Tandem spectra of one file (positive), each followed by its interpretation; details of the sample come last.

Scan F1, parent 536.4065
  536.4075 72 [C28H59NO6P+ precursor]
  185.0718 5
  184.0732 100
  125.0003 13 [C2H6O4P+]
  105.1115 7
  104.1086 85
  86.0982 6
Interpretation: Ion C28H59NO6P+, likely [M+H]+ of C28H58NO6P; structure open. Class: Glycerophospholipids. A better scan would help confirm this. It comes off at 462 s.

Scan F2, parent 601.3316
  342.3041 30
  341.3038 100 [C21H41O3+]
  335.0726 7 [C9H20O11P+]
  283.1484 6 [C22H19+]
  267.2625 9
  261.0350 14
  249.2573 4 [C18H33+]
  173.0198 5
  155.0107 7 [C3H8O5P+]
  123.1141 6
  116.9973 5
  98.9858 5
  85.1008 4 [C6H13+]
Interpretation: Likely the lipid LPI 18:0 (C27H53O12P, [M+H]+). It comes off at 432 s.

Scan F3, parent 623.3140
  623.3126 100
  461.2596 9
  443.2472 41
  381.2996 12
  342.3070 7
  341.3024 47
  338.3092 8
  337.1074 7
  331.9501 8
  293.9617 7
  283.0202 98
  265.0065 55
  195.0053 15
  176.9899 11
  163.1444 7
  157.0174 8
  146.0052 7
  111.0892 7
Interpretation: Tentatively the lipid LPI 18:0 (C27H53O12P, [M+Na]+). It comes off at 433 s.

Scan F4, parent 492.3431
  492.3363 6
  474.3297 5
  418.3068 6 [C22H45NO4P+ loss of C3H6O2]
  339.3417 10
  338.3395 37
  321.3329 24
  320.3294 100 [C22H42N+ loss of C3H9O6P]
  155.0103 9 [C3H8O5P+]
Interpretation: Tentatively the lipid LPE O-20:2 (C25H50NO6P, [M+H]+). A better scan would help confirm this. It comes off at 461 s.

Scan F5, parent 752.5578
  752.5530 17 [C43H79NO7P+ precursor]
  707.4962 14
  613.5590 36 [C41H73O3+ loss of C2H6NO4P]
  612.5436 19
  611.5370 21 [C41H71O3+ loss of C2H8NO4P]
  466.3283 13 [C23H49NO6P+]
  393.2951 12
  392.2883 38
  365.3068 12 [C23H41O3+]
  364.2892 35
  363.2900 83 [C23H39O3+]
  362.2737 32
  361.2706 100
  339.2879 37 [C21H39O3+]
  337.2744 50 [C21H37O3+]
  203.1784 15 [C15H23+]
  185.0782 13
  184.0720 43
Interpretation: Composition C43H79NO7P+; not identified further. Class: Glycerophospholipids. It comes off at 468 s.

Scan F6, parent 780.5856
  723.4851 14
  721.4809 7
  639.5800 5
  637.5549 10
  491.2298 6
  446.3359 7
  420.3167 9
  393.3197 5
  390.3155 8
  389.3053 30 [C25H41O3+]
  387.2880 19 [C25H39O3+]
  361.2715 17 [C23H37O3+]
  337.2756 26 [C21H37O3+]
  334.1129 5
  207.9958 6
  185.0779 5
  184.0735 100
  125.0011 5 [C2H6O4P+]
Interpretation: Ion formula probably C45H83NO7P+. Class: Glycerophospholipids. It comes off at 460 s.

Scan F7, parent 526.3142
  355.3009 4
  354.3012 11 [C21H40NO3+ loss of C3H9O6P]
  342.3077 21
  341.3053 100 [C21H41O3+ loss of C3H8NO6P]
  184.0726 22
  173.0222 8 [C3H10O6P+]
  155.0113 12 [C3H8O5P+]
  104.1098 4
  98.9853 9 [H4O4P+]
  88.0410 5
Interpretation: Tentatively the lipid LPS 18:0 (C24H48NO9P, [M+H]+). It comes off at 453 s.

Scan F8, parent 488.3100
  488.3120 10 [C23H48NNaO6P+ precursor]
  479.2366 10
  461.2366 6
  447.2756 13
  446.2722 21
  445.2679 100 [C21H43NaO6P+ loss of C2H5N]
  427.2509 9
  382.9780 6
  365.3042 12 [C21H42NaO3+ loss of C2H6NO3P]
  308.9464 9
  295.3131 6
  294.3167 11 [C20H40N+ loss of C3H8NaO6P]
  270.9357 6
  246.9842 7
  228.9792 6
  195.0022 14 [C3H9NaO6P+]
  176.9925 43 [C3H7NaO5P+]
  120.9670 10
Interpretation: Tentatively the lipid LPE O-18:1 (C23H48NO6P, [M+Na]+). It comes off at 454 s.

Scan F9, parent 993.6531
  937.0369 10
  707.5002 7
  666.6458 7
  658.2303 9
  570.3422 7
  525.3888 12
  524.3707 29
  470.3560 15
  469.3364 23 [C23H49O9+]
  468.3428 100 [C27H48O6+•]
  450.3347 16 [C27H46O5+•]
  425.3163 14 [C27H46KO+]
  425.2938 13
  314.2089 8
  204.0883 10
  184.1521 7
  184.0748 7
  104.1092 8
Interpretation: Ion formula probably C54H98KO13+. Another ion of the same compound would help confirm this. It comes off at 452 s.

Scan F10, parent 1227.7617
  1210.7378 8 [C60H108NO23+ loss of NH3]
  1209.7474 7 [C60H109N2O22+ loss of H2O]
  1141.5089 7
  1017.6068 9
  782.5618 8 [C40H80NO13+]
  781.6193 9
  703.5431 10
  702.5271 24
  690.2394 7
  548.2984 7
  525.3610 9
  524.3729 14
  520.4951 21
  512.8085 7
  368.1533 8
  367.1419 20
  366.1367 100
  204.0869 20 [C8H14NO5+]
Interpretation: Ion formula probably C60H111N2O23+. A better scan would help confirm this. It comes off at 448 s.
Possible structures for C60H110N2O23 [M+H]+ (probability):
  Gb4Cer d18:1/16:0, CCCCCCCCCCCCCC=CC(O)C(COC1OC(CO)C(OC2OC(CO)C(OC3OC(CO)C(O)C(OC4OC(CO)C(O)C(O)C4NC(C)=O)C3O)C(O)C2O)C(O)C1O)NC(=O)CCCCCCCCCCCCCCC, p=0.08
  GA1 d18:1/16:0, CCCCCCCCCCCCCC=CC(O)C(COC1OC(CO)C(OC2OC(CO)C(OC3OC(CO)C(O)C(OC4OC(CO)C(O)C(O)C4O)C3NC(C)=O)C(O)C2O)C(O)C1O)NC(=O)CCCCCCCCCCCCCCC, p=0.06
  GA1 d20:0/14:1, CCCCC=CCCCCCCCC(=O)NC(COC1OC(CO)C(OC2OC(CO)C(OC3OC(CO)C(O)C(OC4OC(CO)C(O)C(O)C4O)C3NC(C)=O)C(O)C2O)C(O)C1O)C(O)CCCCCCCCCCCCCCCCC, p=0.05
  GA1 d18:0/28:5, CCCCCCC=CCCCCCCCC(=O)NC(COC1OC(CO)C(OC2OC(CO)C(OC3OC(CO)C(O)C(OC4OC(CO)C(O)C(O)C4O)C3NC(C)=O)C(O)C2O)C(O)C1O)C(O)CCCCCCCCCCCCCCC, p=0.05
  GA1 d18:0/32:6, CCCCCCCCCC=CCCCCC(=O)NC(COC1OC(CO)C(OC2OC(CO)C(OC3OC(CO)C(O)C(OC4OC(CO)C(O)C(O)C4O)C3NC(C)=O)C(O)C2O)C(O)C1O)C(O)CCCCCCCCCCCCCCC, p=0.04
  not listed, p=0.72

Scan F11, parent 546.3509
  546.3497 9 [C26H54NNaO7P+ precursor]
  488.2833 29
  487.2776 100 [C23H45NaO7P+ loss of C3H9N]
  341.3076 20
  184.0750 5
  146.9810 13 [C2H5NaO4P+]
  104.1106 7
Interpretation: Tentatively the lipid LPC 18:0 (C26H54NO7P, [M+Na]+). It comes off at 443 s.

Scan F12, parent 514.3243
  472.2975 11
  471.2818 36 [C23H45NaO6P+ loss of C2H5N]
  453.2762 8 [C23H43NaO5P+ loss of C2H7NO]
  374.1984 7
  355.1178 5
  342.3061 21
  341.3031 100 [C21H41O3+ loss of C4H9NNaO3P]
  285.2792 5 [C18H37O2+]
  267.2643 7
  215.1406 5
  195.0042 13
  176.9923 11 [C3H7NaO5P+]
  174.0216 5
  155.0092 16
  125.1027 6
  120.9667 7
  95.0940 8
  85.1003 5 [C6H13+]
Interpretation: Tentatively the lipid LPE O-20:2 (C25H50NO6P, [M+Na]+). A better scan would help confirm this. It comes off at 464 s.

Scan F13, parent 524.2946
  497.0457 9
  484.2258 8
  431.1806 6
  393.1924 7
  348.9858 7
  341.2973 16
  340.2903 41
  339.2865 42
  303.2740 7
  265.2532 7 [C18H33O+]
  241.0330 7
  185.0789 15
  184.0743 100
  173.0210 10 [C3H10O6P+]
  172.9876 7
  126.0266 8
  109.1119 9
  106.0503 7 [C3H8NO3+]
Interpretation: Likely the lipid LPS 18:1 (C24H46NO9P, [M+H]+). It comes off at 424 s.

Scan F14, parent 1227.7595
  1227.7664 5 [C60H111N2O23+ precursor]
  845.5960 5
  794.6131 8 [C46H84NO9+]
  780.5444 6 [C40H78NO13+]
  762.5892 9 [C45H80NO8+]
  761.5837 7 [C42H81O11+]
  760.5761 5 [C45H78NO8+]
  734.5607 17 [C43H76NO8+]
  683.5530 9
  675.9132 5
  620.7801 4
  393.2858 5 [C20H41O7+]
  367.1395 14
  366.1389 100 [C14H24NO10+]
  283.1118 5
  204.0828 7
  169.0715 5 [C5H13O6+]
  168.0644 7
Interpretation: Ion formula probably C60H111N2O23+. It comes off at 462 s.
Possible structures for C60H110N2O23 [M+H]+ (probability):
  Gb4Cer d18:1/16:0, CCCCCCCCCCCCCC=CC(O)C(COC1OC(CO)C(OC2OC(CO)C(OC3OC(CO)C(O)C(OC4OC(CO)C(O)C(O)C4NC(C)=O)C3O)C(O)C2O)C(O)C1O)NC(=O)CCCCCCCCCCCCCCC, p=0.10
  GA1 d18:1/16:0, CCCCCCCCCCCCCC=CC(O)C(COC1OC(CO)C(OC2OC(CO)C(OC3OC(CO)C(O)C(OC4OC(CO)C(O)C(O)C4O)C3NC(C)=O)C(O)C2O)C(O)C1O)NC(=O)CCCCCCCCCCCCCCC, p=0.07
  GA1 d20:0/14:1, CCCCC=CCCCCCCCC(=O)NC(COC1OC(CO)C(OC2OC(CO)C(OC3OC(CO)C(O)C(OC4OC(CO)C(O)C(O)C4O)C3NC(C)=O)C(O)C2O)C(O)C1O)C(O)CCCCCCCCCCCCCCCCC, p=0.04
  GA1 d18:0/28:5, CCCCCCC=CCCCCCCCC(=O)NC(COC1OC(CO)C(OC2OC(CO)C(OC3OC(CO)C(O)C(OC4OC(CO)C(O)C(O)C4O)C3NC(C)=O)C(O)C2O)C(O)C1O)C(O)CCCCCCCCCCCCCCC, p=0.03
  Gb4Cer d18:0/16:1, CCCCCCC=CCCCCCCCC(=O)NC(COC1OC(CO)C(OC2OC(CO)C(OC3OC(CO)C(O)C(OC4OC(CO)C(O)C(O)C4NC(C)=O)C3O)C(O)C2O)C(O)C1O)C(O)CCCCCCCCCCCCCCC, p=0.03
  not listed, p=0.73

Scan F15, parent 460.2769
  451.2031 11
  433.1974 12
  419.2306 8
  418.2397 33
  417.2355 100 [C19H39NaO6P+ loss of C2H5N]
  407.7734 8
  337.2740 7
  308.2914 11 [C18H39NNaO+ loss of C3H5O5P]
  229.9714 8
  195.0026 7 [C3H9NaO6P+]
  190.9617 9
  187.1059 7
  176.9920 72 [C3H7NaO5P+]
  172.9514 23
  145.9968 8 [C2H6NNaO3P+]
  140.0713 10 [C7H10NO2+]
  136.9288 8
  99.0461 10
Interpretation: Tentatively the lipid LPE O-16:1 (C21H44NO6P, [M+Na]+). It comes off at 415 s.

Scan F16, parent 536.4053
  536.4045 61 [C28H59NO6P+ precursor]
  479.1354 5
  475.2603 10
  449.9063 5
  426.9819 6
  393.3348 9 [C25H45O3+ loss of C3H14NO3P]
  341.3019 10
  316.9922 4
  291.1518 5
  269.0411 5
  194.9987 5
  185.0732 11
  184.0727 100
  155.0145 5
  125.0000 29 [C2H6O4P+]
  109.0996 5
  104.1080 84 [C5H14NO+]
  86.1003 11
Interpretation: Tentatively the lipid LPC O-20:1 (C28H58NO6P, [M+H]+). It comes off at 461 s.

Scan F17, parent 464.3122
  464.3149 10 [C23H47NO6P+ precursor]
  447.2999 5
  446.2999 5
  390.2687 7
  311.3155 8
  310.3089 28 [C20H40NO+ loss of C3H7O5P]
  293.3020 17
  292.3002 100 [C20H38N+ loss of C3H9O6P]
  210.2299 4
  110.0952 5
  89.0653 5
  83.0650 4
Interpretation: Tentatively the lipid LPE O-18:2 (C23H46NO6P, [M+H]+). A better scan would help confirm this. It comes off at 431 s.

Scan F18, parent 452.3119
  452.3106 4 [C22H47NO6P+ precursor]
  378.2764 4 [C19H41NO4P+ loss of C3H6O2]
  298.3067 19
  281.2989 16
  280.2991 100 [C19H38N+ loss of C3H9O6P]
  155.0139 6
  84.0822 4
Interpretation: Tentatively the lipid LPE O-17:1 (C22H46NO6P, [M+H]+). A better scan would help confirm this. It comes off at 428 s.

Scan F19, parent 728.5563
  589.5494 11
  587.5447 8 [C39H71O3+ loss of C2H8NO4P]
  585.5250 7 [C39H69O3+ loss of C2H10NO4P]
  392.2874 19
  363.2882 16 [C23H39O3+]
  340.2932 14
  339.2856 100
  338.2746 34
  337.2730 98 [C21H37O3+]
  308.2964 7 [C20H38NO+]
  307.2976 9
  265.2526 6 [C18H33O+]
  263.2321 9
  184.0741 32
  163.1485 6 [C12H19+]
  121.0999 9
  111.1161 7 [C8H15+]
  95.0863 7 [C7H11+]
Interpretation: Composition C41H79NO7P+; not identified further. Class: Glycerophospholipids. It comes off at 445 s.

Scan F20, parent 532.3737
  532.3724 27 [C26H56NNaO6P+ precursor]
  499.9070 7
  490.2760 7
  474.2979 27 [C22H46NNaO6P+ loss of C4H10]
  473.2979 100 [C23H47NaO6P+ loss of C3H9N]
  472.2877 25
  471.2806 32
  393.3547 9
  351.2477 8
  274.7467 8
  204.0533 7
  181.0251 6
  171.1343 7
  161.9597 7
  146.9821 20 [C2H5NaO4P+]
  123.1230 8
  104.1075 18 [C5H14NO+]
  97.1034 10
Interpretation: Tentatively the lipid LPC O-18:0 (C26H56NO6P, [M+Na]+). It comes off at 457 s.

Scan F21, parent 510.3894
  510.3893 17 [C26H57NO6P+ precursor]
  508.3684 8
  341.3098 5
  240.0974 12
  185.0712 10
  184.0723 100
  181.0241 15
  166.0623 4 [C5H13NO3P+]
  143.0129 5
  124.9987 20
  105.1103 10
  104.1081 58 [C5H14NO+]
  86.0973 12 [C5H12N+]
Interpretation: Ion C26H57NO6P+, likely [M+H]+ of C26H56NO6P; structure open. Class: Glycerophospholipids. A better scan would help confirm this. It comes off at 459 s.

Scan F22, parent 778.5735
  774.6291 19
  639.5738 12 [C43H75O3+ loss of C2H6NO4P]
  597.4854 11
  592.5850 11 [C42H74N+ loss of C3H7O7P]
  591.5370 11 [C38H71O4+ loss of C7H10NO3P]
  392.2984 13
  389.3137 15
  388.2859 12 [C24H38NO3+]
  387.2852 13
  386.2799 12 [C21H41NO3P+]
  361.2744 26 [C23H37O3+]
  339.2831 14
  337.2724 29 [C21H37O3+]
  264.2630 13
  185.0767 13
  184.0719 100
  164.0064 15
  129.0710 11 [C10H9+]
Interpretation: Ion formula probably C45H81NO7P+. Class: Glycerophospholipids. It comes off at 468 s.

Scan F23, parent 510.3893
  510.3936 37 [C26H57NO6P+ precursor]
  508.3666 20
  467.2547 6
  450.2399 6
  342.3163 6 [C24H40N+ loss of C2H17O6P]
  341.3008 38
  245.0441 6
  240.0950 16
  186.0747 8
  184.0727 100
  181.0255 23 [C5H10O5P+]
  166.0626 12 [C5H13NO3P+]
  147.1125 6
  143.0105 5 [C2H8O5P+]
  125.0017 29
  104.1068 80 [C5H14NO+]
  98.9849 14 [H4O4P+]
  86.0996 13
Interpretation: Likely the lipid LPC O-18:0 (C26H56NO6P, [M+H]+). It comes off at 461 s.

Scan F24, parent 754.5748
  639.9776 4
  614.5748 6
  613.5456 5
  611.5381 5 [C41H71O3+ loss of C2H10NO4P]
  392.2901 6 [C20H43NO4P+]
  389.3040 11 [C25H41O3+]
  365.3049 5 [C23H41O3+]
  364.2947 10
  363.2858 13
  362.2797 8 [C19H41NO3P+]
  361.2672 22
  340.2904 7
  339.2886 17 [C21H39O3+]
  337.2695 17
  325.2278 4
  269.2260 6 [C20H29+]
  203.1795 4 [C15H23+]
  184.0731 100
Interpretation: Ion formula probably C43H81NO7P+. Class: Glycerophospholipids. It comes off at 430 s.

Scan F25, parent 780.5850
  721.4789 6
  640.5784 6 [C39H79NO3P+ loss of C6H4O4]
  599.4947 13
  597.4830 9 [C32H70O7P+ loss of C13H13N]
  591.5389 6
  577.5316 6
  466.3257 6
  418.3047 7
  392.2855 6
  389.3048 19 [C25H41O3+]
  387.2985 12
  363.3041 8
  361.2733 21 [C23H37O3+]
  339.3023 7
  337.2769 16
  308.3068 9
  184.0746 100
  146.9828 8
Interpretation: Ion formula probably C45H83NO7P+. It comes off at 453 s.

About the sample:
Organism or sample type: Homo sapiens
Mass spectrometer: maXis
Study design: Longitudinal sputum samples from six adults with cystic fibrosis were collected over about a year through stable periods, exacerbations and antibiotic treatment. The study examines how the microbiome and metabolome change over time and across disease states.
Sample: clinical group: cystic fibrosis; method: Bruker maXis Impact II, C18 reversed-phase LC-MS/MS; extract: ethyl acetate and methanol; material: sputum
Title: Longitudinal CF Sputum Samples
Repository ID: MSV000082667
